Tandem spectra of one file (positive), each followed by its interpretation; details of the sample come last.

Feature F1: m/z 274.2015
+++ (>50%): 274.201 [C14H28NO4+ precursor]
++ (10-50%): 72.081 [C4H10N+], 84.081 [C5H10N+ (C9H18O4 lost)], 86.096 [C5H12N+ (C9H16O4 lost)], 129.102, 204.933, 232.928, 238.180 [C14H24NO2+ (2 H2O lost)], 250.938, 256.191 [C14H26NO3+ (H2O lost)]
+ (<10%): 70.066 [C4H8N+], 84.045 [C4H6NO+ (C10H22O3 lost)], 84.960, 97.067, 100.075 [C5H10NO+ (C9H18O3 lost)], 120.081 [C8H10N+ (C6H18O4 lost)], 158.928, 196.170 [C12H22NO+ (C2H6O3 lost)], 214.917, 215.052, 222.944, 257.195
Likely formula C14H27NO4 ([M+H]+, ion C14H28NO4+). Estimated probability 0.85. Eluted at 79 s.

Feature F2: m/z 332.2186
+++ (>50%): 86.097 [C5H12N+]
++ (10-50%): 72.081 [C4H10N+], 84.081 [C5H10N+], 123.044 [C7H7O2+], 149.060 [C9H9O2+ (C6H21N3O3 lost)], 199.180 [C11H23N2O+ (C4H7NO4 lost)], 227.175 [C12H23N2O2+ (C3H7NO3 lost)]
+ (<10%): 70.065 [C4H8N+], 84.044, 87.100, 116.071, 120.081, 129.102, 130.087 [C6H12NO2+], 136.075, 150.064, 188.148, 200.184, 201.123, 215.103, 252.024, 314.206
Tentatively Leu-Ile-Ser, CCC(C)C(NC(=O)C(N)CC(C)C)C(=O)NC(CO)C(=O)O or a related isomer (C15H29N3O5, [M+H]+). Estimated probability 0.50. Eluted at 80 s.
Chance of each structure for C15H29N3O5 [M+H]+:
- 0.15 Leu-Leu-Ser, CC(C)CC(N)C(=O)NC(CC(C)C)C(=O)NC(CO)C(=O)O
- 0.07 Ile-Leu-Ser, CCC(C)C(N)C(=O)NC(CC(C)C)C(=O)NC(CO)C(=O)O
- 0.06 Leu-Ile-Ser, CCC(C)C(NC(=O)C(N)CC(C)C)C(=O)NC(CO)C(=O)O
- 0.72 other

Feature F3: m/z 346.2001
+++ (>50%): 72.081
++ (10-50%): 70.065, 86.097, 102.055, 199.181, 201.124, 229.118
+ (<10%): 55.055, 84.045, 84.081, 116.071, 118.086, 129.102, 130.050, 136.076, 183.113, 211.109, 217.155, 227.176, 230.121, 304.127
Fragments with one fitting formula: 118.086 C5H12NO2+, 102.055 C4H8NO2+, 86.097 C5H12N+, 84.081 C5H10N+, 72.081 C4H10N+, 70.065 C4H8N+. Eluted at 81 s.

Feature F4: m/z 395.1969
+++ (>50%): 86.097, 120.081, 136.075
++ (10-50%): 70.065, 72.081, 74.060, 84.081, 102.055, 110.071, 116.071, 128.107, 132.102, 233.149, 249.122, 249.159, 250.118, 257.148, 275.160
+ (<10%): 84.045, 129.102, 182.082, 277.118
Ranked ion formulas (unconfirmed): C23H27N2O4+ (score 0.26, explains 91%). Fragments with one fitting formula: 132.102 C6H14NO2+, 120.081 C8H10N+, 116.071 C5H10NO2+, 102.055 C4H8NO2+, 86.097 C5H12N+, 84.081 C5H10N+, 84.045 C4H6NO+, 74.060 C3H8NO+, 72.081 C4H10N+, 70.065 C4H8N+. Eluted at 82 s.

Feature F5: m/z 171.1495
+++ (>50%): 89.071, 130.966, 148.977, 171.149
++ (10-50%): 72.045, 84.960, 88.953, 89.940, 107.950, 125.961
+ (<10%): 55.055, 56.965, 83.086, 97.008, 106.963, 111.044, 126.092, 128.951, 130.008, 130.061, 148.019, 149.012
Ion formula probably C9H19N2O+. Some main peaks are unassigned, so the spectrum may be mixed. Eluted at 83 s.

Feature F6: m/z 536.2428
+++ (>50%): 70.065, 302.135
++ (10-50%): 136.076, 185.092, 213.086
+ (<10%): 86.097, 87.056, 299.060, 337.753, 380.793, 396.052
Fragments with one fitting formula: 86.097 C5H12N+, 70.065 C4H8N+. Eluted at 84 s.

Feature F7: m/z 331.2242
+++ (>50%): 84.081 [C5H10N+], 86.097 [C5H12N+], 130.086 [C6H12NO2+]
++ (10-50%): 70.065 [C4H8N+], 72.081 [C4H10N+], 116.071 [C5H10NO2+], 129.102 [C6H13N2O+], 149.060 [C9H9O2+ (C7H22N2O3 lost)], 187.144 [C9H19N2O2+ (C7H12O3 lost)], 199.180 [C11H23N2O+ (C5H8O4 lost)], 227.175 [C12H23N2O2+ (C4H8O3 lost)], 229.154 [C11H21N2O3+ (C5H10O2 lost)], 268.190 [C15H26NO3+ (CH5NO2 lost)], 331.223 [C16H31N2O5+ precursor]
+ (<10%): 84.044, 105.033, 110.071, 120.081 [C8H10N+], 123.044, 131.089, 215.138 [C10H19N2O3+ (C6H12O2 lost)], 219.135
Likely formula C16H30N2O5 ([M+H]+, ion C16H31N2O5+). Estimated probability 0.74. Eluted at 84 s.

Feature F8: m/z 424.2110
+++ (>50%): 86.097 [C5H12N+], 136.076 [C8H10NO+], 249.160 [C14H21N2O2+ (C6H9NO5 lost)]
++ (10-50%): 70.065 [C4H8N+], 72.081 [C4H10N+], 84.045 [C4H6NO+], 84.081 [C5H10N+], 120.081 [C8H10N+], 129.102 [C6H13N2O+], 148.060 [C5H10NO4+]
+ (<10%): 56.050 [C3H6N+], 102.055 [C4H8NO2+], 110.071 [C5H8N3+], 130.050 [C5H8NO3+], 137.079, 140.068, 140.121, 147.161, 211.108 [C10H15N2O3+], 261.146 [C11H21N2O5+ (C9H9NO2 lost)], 277.155 [C15H21N2O3+ (C5H9NO4 lost)], 424.217
Tentatively Tyr-Leu-Glu, CC(C)CC(NC(=O)C(N)Cc1ccc(O)cc1)C(=O)NC(CCC(=O)O)C(=O)O or a related isomer (C20H29N3O7, [M+H]+). Likely class: Polypeptides. Estimated probability 0.52. Eluted at 84 s.
Chance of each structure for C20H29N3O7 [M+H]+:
- 0.10 Tyr-Leu-Glu, CC(C)CC(NC(=O)C(N)Cc1ccc(O)cc1)C(=O)NC(CCC(=O)O)C(=O)O
- 0.04 Leu-Tyr-Glu, CC(C)CC(N)C(=O)NC(Cc1ccc(O)cc1)C(=O)NC(CCC(=O)O)C(=O)O
- 0.04 Tyr-Ile-Glu, CCC(C)C(NC(=O)C(N)Cc1ccc(O)cc1)C(=O)NC(CCC(=O)O)C(=O)O
- 0.82 other

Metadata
Sample origin: Mus musculus
Mass spectrometer: Q Exactive
Preparation in this study: Fecal extracts; Kinetex C18 UHPLC, 9 min gradient water/acetonitrile with 0.1% formic acid; Q Exactive positive mode data-dependent MS/MS, MS1 150-1500 m/z.
Run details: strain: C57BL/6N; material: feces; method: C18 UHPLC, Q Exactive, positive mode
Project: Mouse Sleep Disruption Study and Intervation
